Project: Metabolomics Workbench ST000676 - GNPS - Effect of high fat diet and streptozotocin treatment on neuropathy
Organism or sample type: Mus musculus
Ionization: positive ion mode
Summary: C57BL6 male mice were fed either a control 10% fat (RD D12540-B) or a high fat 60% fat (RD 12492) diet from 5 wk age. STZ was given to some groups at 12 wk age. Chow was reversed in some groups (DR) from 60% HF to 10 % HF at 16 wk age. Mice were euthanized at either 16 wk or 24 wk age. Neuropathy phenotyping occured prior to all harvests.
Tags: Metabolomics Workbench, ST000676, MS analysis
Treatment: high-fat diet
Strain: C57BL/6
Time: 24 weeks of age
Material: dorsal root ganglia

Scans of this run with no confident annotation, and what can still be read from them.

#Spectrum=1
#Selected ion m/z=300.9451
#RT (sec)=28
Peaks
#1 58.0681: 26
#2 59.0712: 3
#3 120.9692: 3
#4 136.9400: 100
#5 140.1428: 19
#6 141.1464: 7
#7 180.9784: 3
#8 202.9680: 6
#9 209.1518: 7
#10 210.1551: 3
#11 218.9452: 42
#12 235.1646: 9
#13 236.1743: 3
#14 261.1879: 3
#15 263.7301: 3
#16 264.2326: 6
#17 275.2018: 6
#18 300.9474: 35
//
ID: Reads as salt cluster ion (C4H9O8PNa2K+). Confidence 0.95.

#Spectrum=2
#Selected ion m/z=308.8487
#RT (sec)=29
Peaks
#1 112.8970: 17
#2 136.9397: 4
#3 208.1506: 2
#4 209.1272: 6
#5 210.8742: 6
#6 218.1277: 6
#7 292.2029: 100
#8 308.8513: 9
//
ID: Reads as inorganic or metal-containing ion. A better scan would help confirm this. Confidence 0.76.

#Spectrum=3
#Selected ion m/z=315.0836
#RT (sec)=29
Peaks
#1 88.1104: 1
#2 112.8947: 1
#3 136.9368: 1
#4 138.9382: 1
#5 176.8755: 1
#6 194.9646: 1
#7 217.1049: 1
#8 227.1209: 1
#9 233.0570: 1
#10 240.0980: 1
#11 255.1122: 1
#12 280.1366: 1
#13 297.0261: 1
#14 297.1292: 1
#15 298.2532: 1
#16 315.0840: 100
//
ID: Best ion formula, uncertain: C12H20KO7+. Another ion of the same compound would help confirm this.

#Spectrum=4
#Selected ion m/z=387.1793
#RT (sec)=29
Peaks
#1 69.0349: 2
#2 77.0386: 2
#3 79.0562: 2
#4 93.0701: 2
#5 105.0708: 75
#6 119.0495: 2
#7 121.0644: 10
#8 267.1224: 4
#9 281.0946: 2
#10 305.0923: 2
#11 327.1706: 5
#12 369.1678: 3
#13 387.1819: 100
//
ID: Ion C22H27O6+, likely [M+H]+ of C22H26O6; structure open. Confidence 0.89.
Assigned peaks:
105.0708 = C8H9+
121.0644 = C8H9O+
267.1224 = C14H19O5+
387.1819 = C22H27O6+ precursor
Ranked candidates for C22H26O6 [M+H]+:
Cc1ccc(C2OC3COC(c4ccc(C)cc4)OC3C(C(O)CO)O2)cc1 0.51
Cc1ccc(C2OCC(C3OC(c4ccc(C)cc4)OC3C(O)CO)O2)cc1 0.05
Cc1ccc(C2OCC(C(O)C(O)C3COC(c4ccc(C)cc4)O3)O2)cc1 0.04
other 0.40

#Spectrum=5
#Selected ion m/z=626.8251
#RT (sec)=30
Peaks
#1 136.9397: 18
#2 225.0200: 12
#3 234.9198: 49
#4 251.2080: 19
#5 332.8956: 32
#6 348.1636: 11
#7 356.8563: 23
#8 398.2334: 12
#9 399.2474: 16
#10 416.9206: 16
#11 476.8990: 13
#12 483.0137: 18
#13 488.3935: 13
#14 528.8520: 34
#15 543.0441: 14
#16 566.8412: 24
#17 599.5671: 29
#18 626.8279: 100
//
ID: Reads as inorganic or metal-containing ion. Confidence 0.65.

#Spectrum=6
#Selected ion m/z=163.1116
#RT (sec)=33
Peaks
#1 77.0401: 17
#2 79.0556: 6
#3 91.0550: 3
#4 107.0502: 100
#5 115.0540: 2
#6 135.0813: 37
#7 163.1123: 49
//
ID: Composition C11H15O+; not identified further. A better scan would help confirm this.

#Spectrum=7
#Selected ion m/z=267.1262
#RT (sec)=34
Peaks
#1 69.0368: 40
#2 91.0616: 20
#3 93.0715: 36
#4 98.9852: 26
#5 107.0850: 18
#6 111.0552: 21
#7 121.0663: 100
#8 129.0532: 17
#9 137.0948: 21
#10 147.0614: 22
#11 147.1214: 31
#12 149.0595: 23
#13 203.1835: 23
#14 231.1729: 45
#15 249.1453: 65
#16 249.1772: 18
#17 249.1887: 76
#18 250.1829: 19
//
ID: Low-mass fragments fit 111.0552 C5H7N2O+, 107.0850 C8H11+.

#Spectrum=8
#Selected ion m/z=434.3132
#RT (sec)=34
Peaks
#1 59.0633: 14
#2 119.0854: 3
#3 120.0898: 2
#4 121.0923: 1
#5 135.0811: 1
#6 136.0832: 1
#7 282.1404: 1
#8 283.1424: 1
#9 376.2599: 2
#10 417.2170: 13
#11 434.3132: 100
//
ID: Low-mass fragments fit 135.0811 C9H11O+, 119.0854 C9H11+.

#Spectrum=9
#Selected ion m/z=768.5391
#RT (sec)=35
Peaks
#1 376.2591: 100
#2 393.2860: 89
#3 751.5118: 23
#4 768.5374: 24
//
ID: Best ion formula, uncertain: C42H70N7O6+. Another ion of the same compound would help confirm this. Confidence 0.73.
Assigned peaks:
376.2591 = C21H34N3O3+
393.2860 = C21H37N4O3+
751.5118 = C42H67N6O6+ (loss of NH3)
768.5374 = C42H70N7O6+ precursor

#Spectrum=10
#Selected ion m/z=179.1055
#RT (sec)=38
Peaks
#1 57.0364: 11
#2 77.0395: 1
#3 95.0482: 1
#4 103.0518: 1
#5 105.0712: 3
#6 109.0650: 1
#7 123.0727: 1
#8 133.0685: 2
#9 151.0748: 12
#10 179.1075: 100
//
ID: Best ion formula, uncertain: C11H15O2+. A better scan would help confirm this.

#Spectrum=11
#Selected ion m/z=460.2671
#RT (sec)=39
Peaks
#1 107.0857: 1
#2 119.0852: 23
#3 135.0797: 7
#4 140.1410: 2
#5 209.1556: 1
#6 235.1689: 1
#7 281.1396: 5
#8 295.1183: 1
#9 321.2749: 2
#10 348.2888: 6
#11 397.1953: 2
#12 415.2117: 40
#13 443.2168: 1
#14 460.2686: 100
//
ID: Best ion formula, uncertain: C26H38NO6+. Confidence 0.59.
Assigned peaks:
119.0852 = C9H11+
135.0797 = C9H11O+
281.1396 = C15H21O5+
415.2117 = C24H31O6+ (loss of C2H7N)
460.2686 = C26H38NO6+ precursor

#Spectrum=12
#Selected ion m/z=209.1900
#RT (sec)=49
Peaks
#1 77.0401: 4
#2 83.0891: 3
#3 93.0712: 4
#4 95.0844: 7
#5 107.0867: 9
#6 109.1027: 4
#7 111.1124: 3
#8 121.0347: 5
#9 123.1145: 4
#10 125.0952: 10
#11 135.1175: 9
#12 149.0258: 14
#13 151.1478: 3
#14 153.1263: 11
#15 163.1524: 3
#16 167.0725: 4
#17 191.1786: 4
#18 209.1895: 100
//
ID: Composition C14H25O+; not identified further. A better scan would help confirm this.

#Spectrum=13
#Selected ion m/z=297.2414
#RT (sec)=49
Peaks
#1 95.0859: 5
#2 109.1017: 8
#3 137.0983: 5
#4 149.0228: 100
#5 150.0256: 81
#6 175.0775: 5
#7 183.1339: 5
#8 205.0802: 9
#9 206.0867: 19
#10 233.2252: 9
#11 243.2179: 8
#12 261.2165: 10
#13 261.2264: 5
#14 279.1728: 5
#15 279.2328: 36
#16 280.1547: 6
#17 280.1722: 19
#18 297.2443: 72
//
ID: Composition C18H33O3+; not identified further.

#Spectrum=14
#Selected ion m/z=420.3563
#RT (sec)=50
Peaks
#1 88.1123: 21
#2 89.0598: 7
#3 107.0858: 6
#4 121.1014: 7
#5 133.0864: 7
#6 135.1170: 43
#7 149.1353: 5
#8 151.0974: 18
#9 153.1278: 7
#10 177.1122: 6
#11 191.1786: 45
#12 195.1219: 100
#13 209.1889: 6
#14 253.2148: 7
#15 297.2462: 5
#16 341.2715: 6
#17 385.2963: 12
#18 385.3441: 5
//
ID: Low-mass fragments fit 153.1278 C10H17O+, 135.1170 C10H15+, 133.0864 C6H13O3+, 121.1014 C9H13+, 107.0858 C8H11+, 89.0598 C4H9O2+, 88.1123 C5H14N+.

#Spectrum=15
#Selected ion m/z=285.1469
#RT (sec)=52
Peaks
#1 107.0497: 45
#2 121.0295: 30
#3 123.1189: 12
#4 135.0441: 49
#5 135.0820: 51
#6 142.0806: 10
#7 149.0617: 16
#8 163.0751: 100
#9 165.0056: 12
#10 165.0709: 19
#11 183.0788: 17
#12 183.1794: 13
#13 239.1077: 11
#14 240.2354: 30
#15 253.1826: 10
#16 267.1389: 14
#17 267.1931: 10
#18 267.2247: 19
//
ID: Low-mass fragments fit 107.0497 C7H7O+.

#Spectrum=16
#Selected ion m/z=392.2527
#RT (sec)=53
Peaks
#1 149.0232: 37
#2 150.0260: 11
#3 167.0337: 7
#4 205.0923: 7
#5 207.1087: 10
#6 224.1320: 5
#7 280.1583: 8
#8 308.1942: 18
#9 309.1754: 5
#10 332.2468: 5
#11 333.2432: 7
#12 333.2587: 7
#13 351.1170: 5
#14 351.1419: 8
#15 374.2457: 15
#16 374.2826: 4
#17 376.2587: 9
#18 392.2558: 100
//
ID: Composition C21H34N3O4+; not identified further. A better scan would help confirm this.

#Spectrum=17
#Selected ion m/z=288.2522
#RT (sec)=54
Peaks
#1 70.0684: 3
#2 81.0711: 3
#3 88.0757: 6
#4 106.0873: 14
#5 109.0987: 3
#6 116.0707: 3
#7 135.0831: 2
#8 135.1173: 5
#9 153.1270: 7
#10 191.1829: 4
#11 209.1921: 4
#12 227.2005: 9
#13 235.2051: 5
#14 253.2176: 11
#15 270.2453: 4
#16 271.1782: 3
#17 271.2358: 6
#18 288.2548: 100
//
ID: Best ion formula, uncertain: C16H34NO3+.

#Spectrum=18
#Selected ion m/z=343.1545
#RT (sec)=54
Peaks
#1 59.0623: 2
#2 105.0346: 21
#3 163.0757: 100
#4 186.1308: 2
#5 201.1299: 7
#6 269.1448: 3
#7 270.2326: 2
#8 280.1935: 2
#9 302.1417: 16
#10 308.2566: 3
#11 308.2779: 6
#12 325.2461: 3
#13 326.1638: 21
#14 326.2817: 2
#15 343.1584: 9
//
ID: [M+H]+ of C20H22O5; a weak lead is Di(propylene glycol) dibenzoate, CC(COCC(C)OC(=O)c1ccccc1)OC(=O)c1ccccc1 or something close to it. A better scan would help confirm this. Confidence 0.66.
Assigned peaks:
163.0757 = C10H11O2+
Ranked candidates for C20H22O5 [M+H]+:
Di(propylene glycol) dibenzoate, CC(COCC(C)OC(=O)c1ccccc1)OC(=O)c1ccccc1 0.38
2-(2-benzoyloxypropoxy)propyl benzoate, CC(COC(=O)c1ccccc1)OCC(C)OC(=O)c1ccccc1 0.05
3-(3-benzoyloxypropoxy)propyl benzoate, O=C(OCCCOCCCOC(=O)c1ccccc1)c1ccccc1 0.04
other 0.53

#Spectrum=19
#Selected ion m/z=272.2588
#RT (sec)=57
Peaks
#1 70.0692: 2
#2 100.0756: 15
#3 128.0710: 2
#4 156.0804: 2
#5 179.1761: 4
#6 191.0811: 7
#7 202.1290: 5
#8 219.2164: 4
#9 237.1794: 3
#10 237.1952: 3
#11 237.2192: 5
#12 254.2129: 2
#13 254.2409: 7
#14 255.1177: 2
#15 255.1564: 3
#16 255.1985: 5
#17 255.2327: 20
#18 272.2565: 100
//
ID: Neutral losses: NH3 to 255.2327.

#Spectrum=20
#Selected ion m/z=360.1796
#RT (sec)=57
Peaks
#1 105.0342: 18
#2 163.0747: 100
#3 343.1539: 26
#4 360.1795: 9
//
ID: [M+NH4]+ of C20H22O5; a weak lead is Di(propylene glycol) dibenzoate, CC(COCC(C)OC(=O)c1ccccc1)OC(=O)c1ccccc1 or something close to it. Confidence 0.58.
Assigned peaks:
105.0342 = C7H5O+
163.0747 = C10H11O2+
343.1539 = C20H23O5+ (loss of NH3)
360.1795 = C20H26NO5+ precursor
Ranked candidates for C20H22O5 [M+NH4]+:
Di(propylene glycol) dibenzoate, CC(COCC(C)OC(=O)c1ccccc1)OC(=O)c1ccccc1 0.40
3-(3-benzoyloxypropoxy)propyl benzoate, O=C(OCCCOCCCOC(=O)c1ccccc1)c1ccccc1 0.08
2-(2-benzoyloxypropoxy)propyl benzoate, CC(COC(=O)c1ccccc1)OCC(C)OC(=O)c1ccccc1 0.04
2-(1-benzoyloxypropan-2-yloxy)propyl benzoate, CC(COC(=O)c1ccccc1)OC(C)COC(=O)c1ccccc1 0.03
other 0.45

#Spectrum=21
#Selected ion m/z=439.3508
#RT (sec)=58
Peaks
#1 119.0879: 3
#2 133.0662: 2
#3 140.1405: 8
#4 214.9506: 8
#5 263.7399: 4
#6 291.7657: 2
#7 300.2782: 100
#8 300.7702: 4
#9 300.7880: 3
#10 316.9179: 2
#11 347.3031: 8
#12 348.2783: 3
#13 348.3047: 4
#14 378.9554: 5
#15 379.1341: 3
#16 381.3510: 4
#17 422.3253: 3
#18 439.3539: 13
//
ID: Formula candidates: C25H47N2O4+ (35% of fragment height).

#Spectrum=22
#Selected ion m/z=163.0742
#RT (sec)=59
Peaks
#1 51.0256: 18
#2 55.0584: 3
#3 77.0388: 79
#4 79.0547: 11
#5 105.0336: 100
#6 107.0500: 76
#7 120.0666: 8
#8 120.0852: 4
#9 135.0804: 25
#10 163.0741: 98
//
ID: Best ion formula, uncertain: C10H11O2+. A better scan would help confirm this. Confidence 0.64.
Assigned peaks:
77.0388 = C6H5+ (loss of C4H6O2)
79.0547 = C6H7+ (loss of C4H4O2)
105.0336 = C7H5O+ (loss of C3H6O)
107.0500 = C7H7O+ (loss of C3H4O)
135.0804 = C9H11O+ (loss of CO)
163.0741 = C10H11O2+ precursor

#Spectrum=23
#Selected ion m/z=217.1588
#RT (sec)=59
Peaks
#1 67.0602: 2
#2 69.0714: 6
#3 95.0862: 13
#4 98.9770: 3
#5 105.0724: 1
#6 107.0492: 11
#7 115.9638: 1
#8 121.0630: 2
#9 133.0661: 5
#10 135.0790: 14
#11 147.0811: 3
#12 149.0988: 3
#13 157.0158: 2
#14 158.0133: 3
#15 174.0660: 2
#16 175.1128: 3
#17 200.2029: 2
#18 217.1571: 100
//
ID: Neutral losses: C3H6 to 175.1128. Low-mass fragments fit 107.0492 C7H7O+, 95.0862 C7H11+.

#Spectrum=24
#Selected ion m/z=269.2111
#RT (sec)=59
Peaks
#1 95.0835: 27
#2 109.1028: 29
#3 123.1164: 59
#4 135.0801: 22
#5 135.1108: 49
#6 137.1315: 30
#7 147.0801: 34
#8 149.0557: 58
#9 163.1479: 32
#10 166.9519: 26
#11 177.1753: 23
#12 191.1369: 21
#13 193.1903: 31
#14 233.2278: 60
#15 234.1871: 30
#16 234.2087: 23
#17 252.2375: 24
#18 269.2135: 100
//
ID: Best ion formula, uncertain: C16H29O3+.

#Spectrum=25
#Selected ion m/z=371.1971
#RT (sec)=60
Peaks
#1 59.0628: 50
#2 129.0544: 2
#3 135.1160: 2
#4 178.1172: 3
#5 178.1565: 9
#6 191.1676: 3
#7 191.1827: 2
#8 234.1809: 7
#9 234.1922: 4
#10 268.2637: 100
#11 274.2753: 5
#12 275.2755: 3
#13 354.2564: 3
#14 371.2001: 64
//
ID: Best ion formula, uncertain: C21H27N2O4+. Another ion of the same compound would help confirm this.
